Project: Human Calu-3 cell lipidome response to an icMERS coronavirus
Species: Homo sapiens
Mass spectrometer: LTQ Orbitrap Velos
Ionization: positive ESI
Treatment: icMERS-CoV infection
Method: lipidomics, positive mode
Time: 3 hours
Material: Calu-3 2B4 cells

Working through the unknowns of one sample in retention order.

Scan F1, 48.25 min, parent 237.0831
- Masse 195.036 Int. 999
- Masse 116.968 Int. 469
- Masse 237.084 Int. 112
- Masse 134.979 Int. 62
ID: Reads as calcium adduct ion (CaC8H21O3S+). Confidence 0.93.

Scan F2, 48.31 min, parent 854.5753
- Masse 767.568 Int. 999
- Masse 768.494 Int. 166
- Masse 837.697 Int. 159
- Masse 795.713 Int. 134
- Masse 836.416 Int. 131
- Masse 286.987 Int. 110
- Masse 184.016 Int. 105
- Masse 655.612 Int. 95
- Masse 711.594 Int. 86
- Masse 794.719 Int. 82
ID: Tentative composition C43H85NO13P+. This scan alone may not settle the call. Confidence 0.72.
Peaks:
  184.016: C7H7NO3P+
  768.494: C42H73O10P+•

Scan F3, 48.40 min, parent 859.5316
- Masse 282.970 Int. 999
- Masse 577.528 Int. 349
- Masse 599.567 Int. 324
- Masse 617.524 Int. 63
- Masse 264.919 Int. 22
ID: Likely formula C43H81O13P ([M+Na]+, ion C43H81NaO13P+). Confidence 0.72.

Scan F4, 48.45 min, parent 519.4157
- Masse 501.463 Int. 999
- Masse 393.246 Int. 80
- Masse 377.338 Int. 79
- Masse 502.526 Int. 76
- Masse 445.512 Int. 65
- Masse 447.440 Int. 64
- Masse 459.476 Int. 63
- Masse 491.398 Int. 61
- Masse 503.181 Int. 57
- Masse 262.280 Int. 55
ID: Tentative composition C31H55N2O4+. This scan alone may not settle the call.

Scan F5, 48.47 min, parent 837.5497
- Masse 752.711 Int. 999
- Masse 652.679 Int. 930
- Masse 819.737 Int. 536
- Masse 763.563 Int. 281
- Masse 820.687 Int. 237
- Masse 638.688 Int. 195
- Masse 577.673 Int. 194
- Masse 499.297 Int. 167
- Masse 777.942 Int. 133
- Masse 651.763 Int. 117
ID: Tentative composition C43H82O13P+. This ion alone may not settle the call. Some main peaks are unassigned, so the spectrum may be mixed.

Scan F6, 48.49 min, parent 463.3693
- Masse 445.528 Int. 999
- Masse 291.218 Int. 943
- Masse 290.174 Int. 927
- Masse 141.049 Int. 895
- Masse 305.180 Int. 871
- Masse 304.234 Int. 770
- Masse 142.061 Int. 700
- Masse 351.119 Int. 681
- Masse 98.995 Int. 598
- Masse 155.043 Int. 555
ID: Fragments with one fitting formula: 142.061 C5H8N3O2+.

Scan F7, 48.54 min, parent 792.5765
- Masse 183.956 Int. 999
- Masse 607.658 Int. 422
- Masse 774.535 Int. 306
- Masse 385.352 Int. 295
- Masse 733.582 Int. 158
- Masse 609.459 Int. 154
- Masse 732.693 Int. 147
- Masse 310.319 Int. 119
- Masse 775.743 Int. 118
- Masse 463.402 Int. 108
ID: Tentative composition C42H83NO10P+.

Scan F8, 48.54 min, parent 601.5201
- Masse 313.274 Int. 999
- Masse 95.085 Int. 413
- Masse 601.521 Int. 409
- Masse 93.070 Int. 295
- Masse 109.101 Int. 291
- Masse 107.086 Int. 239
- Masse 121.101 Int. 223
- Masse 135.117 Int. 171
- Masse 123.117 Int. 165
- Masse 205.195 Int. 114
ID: Tentative composition C39H69O4+.
Peaks:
  93.070: C7H9+
  95.085: C7H11+
  107.086: C8H11+
  109.101: C8H13+
  121.101: C9H13+
  123.117: C9H15+
  135.117: C10H15+
  205.195: C15H25+
  313.274: C19H37O3+
  601.521: C39H69O4+ (precursor)

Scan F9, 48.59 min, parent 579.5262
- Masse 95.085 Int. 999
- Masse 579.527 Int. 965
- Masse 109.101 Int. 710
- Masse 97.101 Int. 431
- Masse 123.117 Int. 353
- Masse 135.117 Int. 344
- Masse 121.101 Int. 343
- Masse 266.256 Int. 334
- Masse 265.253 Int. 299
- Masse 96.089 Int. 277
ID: Fragments with one fitting formula: 135.117 C10H15+, 123.117 C9H15+, 121.101 C9H13+, 109.101 C8H13+, 97.101 C7H13+, 95.085 C7H11+.

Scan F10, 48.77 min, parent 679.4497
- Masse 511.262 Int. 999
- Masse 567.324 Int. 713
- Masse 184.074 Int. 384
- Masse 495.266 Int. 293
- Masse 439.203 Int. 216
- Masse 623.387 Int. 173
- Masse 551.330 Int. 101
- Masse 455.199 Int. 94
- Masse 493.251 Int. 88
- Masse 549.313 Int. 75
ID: Mass differences fit C4H8 to 623.387. Formula candidates: C42H64O5P+ 0.30.

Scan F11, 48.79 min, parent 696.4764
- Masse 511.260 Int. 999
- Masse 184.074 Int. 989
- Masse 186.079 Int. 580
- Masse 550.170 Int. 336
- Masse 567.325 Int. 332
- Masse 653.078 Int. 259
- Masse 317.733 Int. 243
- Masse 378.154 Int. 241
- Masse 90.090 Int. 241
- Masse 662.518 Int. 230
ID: Tentative composition C42H67NO5P+. This scan alone may not settle the call.

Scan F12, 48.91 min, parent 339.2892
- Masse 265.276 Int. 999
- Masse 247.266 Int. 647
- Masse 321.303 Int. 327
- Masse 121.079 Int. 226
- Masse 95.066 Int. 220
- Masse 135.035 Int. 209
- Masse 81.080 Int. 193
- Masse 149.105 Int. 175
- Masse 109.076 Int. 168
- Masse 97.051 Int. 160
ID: Tentative composition C21H39O3+. This scan alone may not settle the call. Some main peaks are unassigned, so the spectrum may be mixed.

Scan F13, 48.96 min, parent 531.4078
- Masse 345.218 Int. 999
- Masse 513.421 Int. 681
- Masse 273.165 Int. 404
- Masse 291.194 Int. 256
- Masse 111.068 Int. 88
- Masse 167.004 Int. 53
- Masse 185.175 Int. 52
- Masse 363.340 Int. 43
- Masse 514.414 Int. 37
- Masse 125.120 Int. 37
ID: Tentative composition C30H59O5S+. This scan alone may not settle the call. Some main peaks are unassigned, so the spectrum may be mixed.

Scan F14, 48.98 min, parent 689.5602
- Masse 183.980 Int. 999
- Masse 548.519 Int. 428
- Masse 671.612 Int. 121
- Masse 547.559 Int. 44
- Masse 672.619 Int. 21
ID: Tentative composition C38H78N2O6P+.

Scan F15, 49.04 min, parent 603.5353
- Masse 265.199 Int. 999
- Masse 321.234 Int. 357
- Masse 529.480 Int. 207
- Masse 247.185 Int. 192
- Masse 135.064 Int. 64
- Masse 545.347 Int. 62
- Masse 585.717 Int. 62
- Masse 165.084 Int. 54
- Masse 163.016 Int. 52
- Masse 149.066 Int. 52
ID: Tentative composition C39H71O4+.

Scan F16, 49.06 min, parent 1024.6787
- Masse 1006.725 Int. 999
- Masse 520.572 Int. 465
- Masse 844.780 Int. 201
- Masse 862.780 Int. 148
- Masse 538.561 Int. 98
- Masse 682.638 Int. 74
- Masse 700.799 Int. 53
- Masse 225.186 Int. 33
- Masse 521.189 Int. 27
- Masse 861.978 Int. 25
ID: Tentative composition C52H98NO18+. This scan alone may not settle the call. Some main peaks are unassigned, so the spectrum may be mixed.

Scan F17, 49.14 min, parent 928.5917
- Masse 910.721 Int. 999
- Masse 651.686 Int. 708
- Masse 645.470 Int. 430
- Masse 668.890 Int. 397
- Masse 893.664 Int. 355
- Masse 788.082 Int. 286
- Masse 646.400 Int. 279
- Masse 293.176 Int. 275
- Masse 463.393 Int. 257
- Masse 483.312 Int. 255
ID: Tentative composition C49H87NO13P+.

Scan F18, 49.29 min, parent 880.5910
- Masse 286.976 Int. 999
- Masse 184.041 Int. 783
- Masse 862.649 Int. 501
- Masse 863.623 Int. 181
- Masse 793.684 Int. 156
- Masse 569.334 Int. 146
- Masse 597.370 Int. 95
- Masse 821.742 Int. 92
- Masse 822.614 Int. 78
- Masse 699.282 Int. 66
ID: Tentative composition C45H87NO13P+. This ion alone may not settle the call.

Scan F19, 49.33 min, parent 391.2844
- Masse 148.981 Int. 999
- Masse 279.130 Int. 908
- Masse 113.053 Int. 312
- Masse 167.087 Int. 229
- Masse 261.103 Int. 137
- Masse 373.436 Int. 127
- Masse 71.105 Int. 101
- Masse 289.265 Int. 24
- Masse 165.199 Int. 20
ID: Tentative composition C24H39O4+. This scan alone may not settle the call. Some main peaks are unassigned, so the spectrum may be mixed.

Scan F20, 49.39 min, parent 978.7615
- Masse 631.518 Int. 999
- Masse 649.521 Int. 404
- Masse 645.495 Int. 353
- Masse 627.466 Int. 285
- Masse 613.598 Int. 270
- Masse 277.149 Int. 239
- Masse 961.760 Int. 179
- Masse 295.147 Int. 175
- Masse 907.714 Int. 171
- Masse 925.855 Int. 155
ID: Tentative composition C57H104NO11+. This scan alone may not settle the call.

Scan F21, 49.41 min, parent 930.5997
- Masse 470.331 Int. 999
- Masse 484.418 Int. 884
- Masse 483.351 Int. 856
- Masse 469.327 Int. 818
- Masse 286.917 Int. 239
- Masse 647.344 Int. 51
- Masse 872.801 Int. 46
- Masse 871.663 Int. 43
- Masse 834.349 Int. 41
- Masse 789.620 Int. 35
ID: Tentative composition C49H87NO13P+. What was isolated is the M+2 isotope of that ion.

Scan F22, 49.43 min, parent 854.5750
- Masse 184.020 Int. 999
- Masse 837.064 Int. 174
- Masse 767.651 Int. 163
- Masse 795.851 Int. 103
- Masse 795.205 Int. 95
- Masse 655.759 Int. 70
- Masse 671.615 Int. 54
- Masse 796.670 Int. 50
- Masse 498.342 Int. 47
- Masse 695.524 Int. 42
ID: Tentative composition C43H85NO13P+. This scan alone may not settle the call.

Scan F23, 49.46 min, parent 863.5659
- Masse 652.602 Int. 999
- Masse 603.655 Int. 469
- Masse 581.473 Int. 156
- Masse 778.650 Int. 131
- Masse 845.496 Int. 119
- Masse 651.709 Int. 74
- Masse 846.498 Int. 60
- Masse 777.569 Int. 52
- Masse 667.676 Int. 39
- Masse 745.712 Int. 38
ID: Tentative composition C45H84O13P+. This scan alone may not settle the call. Confidence 0.72.

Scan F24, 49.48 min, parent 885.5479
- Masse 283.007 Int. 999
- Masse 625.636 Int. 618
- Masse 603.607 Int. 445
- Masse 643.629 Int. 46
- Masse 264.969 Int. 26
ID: Likely formula C45H83O13P ([M+Na]+, ion C45H83NaO13P+). This scan alone may not settle the call. Confidence 0.75.

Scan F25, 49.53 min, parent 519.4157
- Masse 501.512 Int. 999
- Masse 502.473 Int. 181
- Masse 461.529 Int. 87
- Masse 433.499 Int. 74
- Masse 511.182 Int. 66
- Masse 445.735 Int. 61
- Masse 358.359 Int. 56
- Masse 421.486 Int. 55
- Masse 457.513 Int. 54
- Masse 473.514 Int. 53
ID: Tentative composition C31H55N2O4+. This scan alone may not settle the call.

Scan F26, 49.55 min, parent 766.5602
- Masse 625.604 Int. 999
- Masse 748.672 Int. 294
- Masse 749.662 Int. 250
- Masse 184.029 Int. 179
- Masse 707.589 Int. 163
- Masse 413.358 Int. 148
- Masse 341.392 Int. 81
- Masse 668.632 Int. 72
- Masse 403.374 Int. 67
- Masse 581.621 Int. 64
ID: Tentative composition C40H81NO10P+.

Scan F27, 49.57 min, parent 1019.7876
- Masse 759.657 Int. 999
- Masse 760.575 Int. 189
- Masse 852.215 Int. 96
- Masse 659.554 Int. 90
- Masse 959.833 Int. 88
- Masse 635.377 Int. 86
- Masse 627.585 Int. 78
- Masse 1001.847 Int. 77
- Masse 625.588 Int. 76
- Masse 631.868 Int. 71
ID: Tentative composition C59H107N2O11+. This ion alone may not settle the call. Confidence 0.54.
Peaks:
  625.588: C38H77N2O4+
  627.585: C41H75N2O2+
  760.575: C45H78NO8+

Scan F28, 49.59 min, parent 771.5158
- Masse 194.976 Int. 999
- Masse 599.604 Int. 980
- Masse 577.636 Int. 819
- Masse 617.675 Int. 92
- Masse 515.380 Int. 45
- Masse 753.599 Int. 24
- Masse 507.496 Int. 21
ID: Tentative composition C42H76O10P+. This scan alone may not settle the call. Some main peaks are unassigned, so the spectrum may be mixed.

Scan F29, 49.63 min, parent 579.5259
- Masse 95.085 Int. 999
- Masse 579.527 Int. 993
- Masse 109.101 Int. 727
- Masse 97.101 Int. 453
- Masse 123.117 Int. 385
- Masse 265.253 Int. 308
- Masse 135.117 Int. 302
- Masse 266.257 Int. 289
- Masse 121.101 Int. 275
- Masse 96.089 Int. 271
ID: Fragments with one fitting formula: 135.117 C10H15+, 123.117 C9H15+, 121.101 C9H13+, 109.101 C8H13+, 97.101 C7H13+, 95.085 C7H11+. Formula candidates: C39H67N2O+ 0.09.

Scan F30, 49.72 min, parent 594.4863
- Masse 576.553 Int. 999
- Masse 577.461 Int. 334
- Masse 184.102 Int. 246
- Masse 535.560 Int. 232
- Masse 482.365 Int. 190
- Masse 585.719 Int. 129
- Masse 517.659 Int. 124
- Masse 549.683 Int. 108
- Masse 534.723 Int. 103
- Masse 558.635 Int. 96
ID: The ion is C32H69NO6P+. This scan alone may not settle the call. Some main peaks are unassigned, so the spectrum may be mixed.
